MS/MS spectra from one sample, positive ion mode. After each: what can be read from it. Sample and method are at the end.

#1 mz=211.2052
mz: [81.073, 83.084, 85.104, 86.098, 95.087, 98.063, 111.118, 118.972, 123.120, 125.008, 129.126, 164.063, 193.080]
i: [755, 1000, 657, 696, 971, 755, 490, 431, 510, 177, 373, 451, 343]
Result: Best ion formula, uncertain: C14H27O+. RT = 7.0 min

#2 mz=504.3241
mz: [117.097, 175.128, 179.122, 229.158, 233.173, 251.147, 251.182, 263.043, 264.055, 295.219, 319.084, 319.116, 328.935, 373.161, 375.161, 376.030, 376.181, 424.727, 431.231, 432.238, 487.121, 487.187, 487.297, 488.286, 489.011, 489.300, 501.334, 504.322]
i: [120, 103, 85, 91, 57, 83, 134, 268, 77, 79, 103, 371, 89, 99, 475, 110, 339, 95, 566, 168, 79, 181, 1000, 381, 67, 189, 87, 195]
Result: Best ion formula, uncertain: C29H47NO4P+. Another ion of the same compound would help confirm this. RT = 6.9 min.
Annotated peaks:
- 504.322 = precursor
- 488.286 = C28H43NO4P+ (loss of CH4)
- 487.297 = C29H44O4P+ (loss of NH3)
- 431.231 = C25H36O4P+ (loss of C4H11N)
- 263.043 = C13H12O4P+
- 229.158 = C16H21O+

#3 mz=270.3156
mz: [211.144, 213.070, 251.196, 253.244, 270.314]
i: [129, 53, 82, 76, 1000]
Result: Best ion formula, uncertain: C18H40N+. RT = 6.6 min

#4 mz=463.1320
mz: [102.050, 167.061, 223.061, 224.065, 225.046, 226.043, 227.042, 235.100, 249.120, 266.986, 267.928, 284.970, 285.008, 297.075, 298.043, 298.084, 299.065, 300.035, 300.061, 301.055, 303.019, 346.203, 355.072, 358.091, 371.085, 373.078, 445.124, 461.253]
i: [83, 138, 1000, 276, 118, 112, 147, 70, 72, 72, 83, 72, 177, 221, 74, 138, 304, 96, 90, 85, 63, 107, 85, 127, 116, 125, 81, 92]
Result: Best ion formula, uncertain: C23H22F3N2O3S+. A better scan would help confirm this. RT = 7.1 min.
Annotated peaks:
- 303.019 = C15H6F3N2S+
- 301.055 = C16H8F3N2O+
- 223.061 = C9H13F2O2S+

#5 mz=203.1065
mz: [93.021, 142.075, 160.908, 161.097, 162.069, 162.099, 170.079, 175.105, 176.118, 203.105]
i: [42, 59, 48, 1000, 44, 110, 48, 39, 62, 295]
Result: [M+H]+ of C13H14O2; a weak lead is CC(=O)c1ccc2c(c1)C=CC(C)(C)O2 or something close to it. A better scan would help confirm this. RT = 6.1 min.
Candidates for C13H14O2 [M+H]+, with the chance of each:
- CC(=O)c1ccc2c(c1)C=CC(C)(C)O2 (40%)
- octadecanoyl-[ACP], C=C(C)C1Cc2cc(C(C)=O)ccc2O1 (8%)
- not listed (52%)
Annotated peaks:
- 203.105 = precursor
- 161.097 = C11H13O+ (loss of C2H2O)

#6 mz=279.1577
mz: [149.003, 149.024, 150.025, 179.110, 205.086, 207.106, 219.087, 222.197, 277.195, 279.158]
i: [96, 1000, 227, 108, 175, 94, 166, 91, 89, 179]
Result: [M+H]+ of C16H22O4; a weak lead is Dibutyl phthalate, CCCCOC(=O)c1ccccc1C(=O)OCCCC or something close to it. A better scan would help confirm this. RT = 6.3 min.
Candidates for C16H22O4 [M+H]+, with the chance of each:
- Dibutyl phthalate, CCCCOC(=O)c1ccccc1C(=O)OCCCC (35%)
- Butyl isobutyl phthalate, CCCCOC(=O)c1ccccc1C(=O)OCC(C)C (10%)
- Diisobutyl phthalate, CC(C)COC(=O)c1ccccc1C(=O)OCC(C)C (3%)
- not listed (52%)
Annotated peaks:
- 279.158 = precursor
- 205.086 = C12H13O3+ (loss of C4H10O)
- 149.024 = C8H5O3+

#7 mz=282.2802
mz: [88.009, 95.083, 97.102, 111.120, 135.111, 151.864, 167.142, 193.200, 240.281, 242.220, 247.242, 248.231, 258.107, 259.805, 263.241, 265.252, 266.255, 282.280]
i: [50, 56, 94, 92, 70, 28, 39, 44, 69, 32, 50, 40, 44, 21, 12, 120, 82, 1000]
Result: Best ion formula, uncertain: C18H36NO+. RT = 7.3 min

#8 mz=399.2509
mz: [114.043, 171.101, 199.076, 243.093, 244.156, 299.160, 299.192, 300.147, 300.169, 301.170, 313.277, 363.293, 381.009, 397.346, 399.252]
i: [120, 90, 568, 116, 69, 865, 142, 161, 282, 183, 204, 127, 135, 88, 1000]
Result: [M+H]+ of C18H39O7P; a weak lead is Tri(butoxyethyl)phosphate, CCCCOCCOP(=O)(OCCOCCCC)OCCOCCCC or something close to it. RT = 6.2 min

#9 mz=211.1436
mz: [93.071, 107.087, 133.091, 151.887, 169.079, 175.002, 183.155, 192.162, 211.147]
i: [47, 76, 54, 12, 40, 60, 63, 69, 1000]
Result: Low-mass fragments fit 107.087 C8H11+, 93.071 C7H9+. RT = 6.9 min

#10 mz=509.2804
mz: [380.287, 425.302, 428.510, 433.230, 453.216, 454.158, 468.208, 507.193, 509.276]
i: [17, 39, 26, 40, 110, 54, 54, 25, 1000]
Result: Best ion formula, uncertain: C29H43NaO4P+. Another ion of the same compound would help confirm this. RT = 6.9 min

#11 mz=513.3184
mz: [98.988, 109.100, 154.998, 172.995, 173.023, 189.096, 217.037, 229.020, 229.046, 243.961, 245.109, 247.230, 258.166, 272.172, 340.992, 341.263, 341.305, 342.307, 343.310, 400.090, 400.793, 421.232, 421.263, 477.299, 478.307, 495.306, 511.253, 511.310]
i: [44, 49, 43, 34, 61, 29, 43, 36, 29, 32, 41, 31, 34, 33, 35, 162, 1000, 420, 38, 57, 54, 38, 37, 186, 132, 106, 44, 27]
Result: Probably LPG 18:0, C24H49O9P, as [M+H]+. RT = 6.8 min.
Annotated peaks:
- 495.306 = C24H48O8P+ (loss of H2O)
- 477.299 = C24H46O7P+ (loss of 2 H2O)
- 341.305 = C21H41O3+
- 109.100 = C8H13+

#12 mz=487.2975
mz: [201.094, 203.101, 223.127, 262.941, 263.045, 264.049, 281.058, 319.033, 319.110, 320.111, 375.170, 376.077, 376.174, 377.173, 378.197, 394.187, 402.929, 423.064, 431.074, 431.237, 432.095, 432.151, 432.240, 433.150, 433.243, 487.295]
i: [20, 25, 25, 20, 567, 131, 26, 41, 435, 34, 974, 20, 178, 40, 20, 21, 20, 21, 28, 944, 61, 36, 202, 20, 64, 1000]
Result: Tentatively CC(C)(C)c1cc2c(c(C(C)(C)C)c1)OP(=O)(O)Oc1c(cc(C(C)(C)C)cc1C(C)(C)C)C2 (C29H43O4P, [M+H]+). RT = 6.9 min.
Candidates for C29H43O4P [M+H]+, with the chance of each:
- CC(C)(C)c1cc2c(c(C(C)(C)C)c1)OP(=O)(O)Oc1c(cc(C(C)(C)C)cc1C(C)(C)C)C2 (56%)
- COP1(=O)Oc2c(cc(C(C)(C)C)cc2C(C)(C)C)-c2cc(C(C)(C)C)cc(C(C)(C)C)c2O1 (3%)
- CC(C)(C)c1cc(C(C)(C)C)c2cc1Cc1cc(c(C(C)(C)C)cc1C(C)(C)C)OP(=O)(O)O2 (3%)
- not listed (38%)
Annotated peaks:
- 487.295 = precursor
- 431.237 = C25H36O4P+ (loss of C4H8)
- 375.170 = C21H28O4P+
- 319.110 = C17H20O4P+
- 263.045 = C13H12O4P+

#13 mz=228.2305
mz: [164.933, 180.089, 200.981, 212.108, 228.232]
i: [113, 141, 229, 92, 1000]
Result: Best ion formula, uncertain: C14H30NO+. A better scan would help confirm this. RT = 7.3 min

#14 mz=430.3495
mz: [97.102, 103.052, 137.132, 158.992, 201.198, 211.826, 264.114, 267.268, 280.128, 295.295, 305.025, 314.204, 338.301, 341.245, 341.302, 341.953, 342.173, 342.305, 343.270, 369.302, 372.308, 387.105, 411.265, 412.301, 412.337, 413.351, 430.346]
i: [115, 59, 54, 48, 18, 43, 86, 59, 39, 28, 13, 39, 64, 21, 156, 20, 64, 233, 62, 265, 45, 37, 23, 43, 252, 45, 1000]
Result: Losses from the precursor: H2O to 412.337. Low-mass fragments fit 97.102 C7H13+. RT = 6.7 min

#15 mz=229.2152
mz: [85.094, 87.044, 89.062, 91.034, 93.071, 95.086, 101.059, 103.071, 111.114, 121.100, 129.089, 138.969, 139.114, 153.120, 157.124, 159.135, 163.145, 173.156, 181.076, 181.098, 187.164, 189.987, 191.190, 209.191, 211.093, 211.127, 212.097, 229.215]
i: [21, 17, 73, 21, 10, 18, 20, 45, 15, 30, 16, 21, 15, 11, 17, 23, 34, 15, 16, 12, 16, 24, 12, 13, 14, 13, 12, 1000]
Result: Ion formula C14H29O2+; adduct and structure open. A better scan would help confirm this. RT = 7.0 min

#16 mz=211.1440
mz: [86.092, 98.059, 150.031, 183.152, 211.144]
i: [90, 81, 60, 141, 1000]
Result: C11H19N2O2+; most likely C11H18N2O2 as [M+H]+. No structure assigned. RT = 7.3 min

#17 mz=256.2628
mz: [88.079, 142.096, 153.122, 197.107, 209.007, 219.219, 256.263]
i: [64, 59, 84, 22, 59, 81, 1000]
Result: Best ion formula, uncertain: C16H34NO+. RT = 7.1 min

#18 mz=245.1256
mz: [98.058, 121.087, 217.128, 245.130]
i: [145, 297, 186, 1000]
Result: Best ion formula, uncertain: C14H17N2O2+. A better scan would help confirm this. RT = 6.8 min

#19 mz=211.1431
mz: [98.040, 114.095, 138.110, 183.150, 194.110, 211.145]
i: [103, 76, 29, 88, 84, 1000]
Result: Best ion formula, uncertain: C11H19N2O2+. RT = 6.3 min

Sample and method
Organism: Staphylococcus epidermidis
Instrument: maXis
Preparation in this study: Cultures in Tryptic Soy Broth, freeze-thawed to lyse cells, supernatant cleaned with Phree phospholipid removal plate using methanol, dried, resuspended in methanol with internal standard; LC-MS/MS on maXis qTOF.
Study design: Staphylococcus strains isolated from healthy human skin were cultured and their extracts analysed by LC-MS/MS. The data were used to find non-ribosomal peptides (e.g. lugdunin) by matching spectra to genomes. Some extracts were cleaned with a phospholipid removal kit and others were not.
Extract: methanol
Material: bacterial culture supernatant extract
Setting: healthy human skin isolate
Medium: Tryptic Soy Broth
Study: Staphylococcus healthy skin isolates
